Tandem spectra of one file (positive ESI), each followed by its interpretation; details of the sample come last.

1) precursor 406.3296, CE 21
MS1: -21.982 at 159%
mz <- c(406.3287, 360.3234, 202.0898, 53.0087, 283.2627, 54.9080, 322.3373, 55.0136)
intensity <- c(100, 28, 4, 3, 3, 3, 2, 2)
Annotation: Tentative composition C23H45NNaO3+. A better scan would help confirm this. Estimated probability 0.75. tR 329 s.
Fragment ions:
  283.2627 = C18H35O2+
  360.3234 = C22H43NNaO+ (CH2O2 lost)
  406.3287 = C23H45NNaO3+ (precursor)

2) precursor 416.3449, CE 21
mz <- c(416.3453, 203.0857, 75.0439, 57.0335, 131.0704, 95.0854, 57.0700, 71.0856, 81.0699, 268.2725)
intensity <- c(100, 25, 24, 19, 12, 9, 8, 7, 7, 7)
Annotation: Composition C24H47O5+; not identified further. Class: Glycerolipids. What was isolated is the M+1 isotope of that ion. Estimated probability 0.95. tR 329 s.

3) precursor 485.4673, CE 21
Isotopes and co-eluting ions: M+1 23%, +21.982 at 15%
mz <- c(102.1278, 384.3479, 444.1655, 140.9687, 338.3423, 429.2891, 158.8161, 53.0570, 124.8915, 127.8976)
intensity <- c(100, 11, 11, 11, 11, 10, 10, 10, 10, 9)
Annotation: Tentative composition C29H61N2O3+. A better scan would help confirm this. Estimated probability 0.70. tR 329 s.
Fragment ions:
  102.1278 = C6H16N+
  338.3423 = C22H44NO+
  384.3479 = C23H46NO3+

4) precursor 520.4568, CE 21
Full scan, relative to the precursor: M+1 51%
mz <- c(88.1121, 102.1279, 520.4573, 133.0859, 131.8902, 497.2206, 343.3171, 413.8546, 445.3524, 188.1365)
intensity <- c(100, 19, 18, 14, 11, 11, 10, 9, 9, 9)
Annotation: Candidate ion formulas, none certain: C29H62NO6+, score 0.41. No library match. tR 330 s.

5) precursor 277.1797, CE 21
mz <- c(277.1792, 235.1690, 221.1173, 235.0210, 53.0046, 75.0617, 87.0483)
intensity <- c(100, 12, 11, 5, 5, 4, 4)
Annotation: Tentative composition C17H25O3+. Estimated probability 0.87. tR 330 s.
Fragment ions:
  221.1173 = C13H17O3+ (C4H8 lost)
  235.1690 = C15H23O2+ (C2H2O lost)
  277.1792 = C17H25O3+ (precursor)
Candidates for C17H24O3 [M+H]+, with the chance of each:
  COc1cc(CC=C(C)C)c(O)c2c1CCC(C)(C)O2, p=0.12
  COc1c2c(cc3c1OC(C)(C)CC3)OC(C)(C)CC2, p=0.04
  not listed, p=0.84

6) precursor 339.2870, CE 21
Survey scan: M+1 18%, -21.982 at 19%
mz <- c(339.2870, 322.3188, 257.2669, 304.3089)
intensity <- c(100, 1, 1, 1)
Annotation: Composition C19H40NaO3+; not identified further. Another ion of the same compound would help confirm this. tR 330 s.

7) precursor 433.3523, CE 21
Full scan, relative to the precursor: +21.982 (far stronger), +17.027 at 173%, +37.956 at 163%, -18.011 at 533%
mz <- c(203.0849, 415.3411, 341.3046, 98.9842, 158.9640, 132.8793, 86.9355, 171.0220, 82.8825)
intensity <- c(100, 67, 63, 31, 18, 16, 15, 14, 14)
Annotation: Composition C24H49O6+; not identified further. tR 330 s.

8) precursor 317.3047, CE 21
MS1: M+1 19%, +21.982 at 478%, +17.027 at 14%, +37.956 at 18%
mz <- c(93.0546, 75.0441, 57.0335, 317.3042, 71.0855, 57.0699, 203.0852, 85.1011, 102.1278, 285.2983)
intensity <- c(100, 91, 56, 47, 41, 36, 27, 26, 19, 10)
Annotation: Probably MG O-16:0, C19H40O3, as [M+H]+. Estimated probability 0.77. tR 330 s.
Fragment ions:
  57.0335 = C3H5O+
  57.0699 = C4H9+
  71.0855 = C5H11+
  75.0441 = C3H7O2+
  85.1011 = C6H13+
  93.0546 = C3H9O3+
  317.3042 = C19H41O3+ (precursor)

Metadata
Source: Homo sapiens; human cytomegalovirus
MS platform: Thermo Orbitrap Exploris 240
This injection: treatment: HCMV infection with vehicle (water); method: positive mode, reversed phase C18; strain: primary human foreskin fibroblasts (HFF); time: 72 hours post infection; material: cultured primary fibroblast cells; sample source: Primary human fibroblast cells (HFF)
Dataset: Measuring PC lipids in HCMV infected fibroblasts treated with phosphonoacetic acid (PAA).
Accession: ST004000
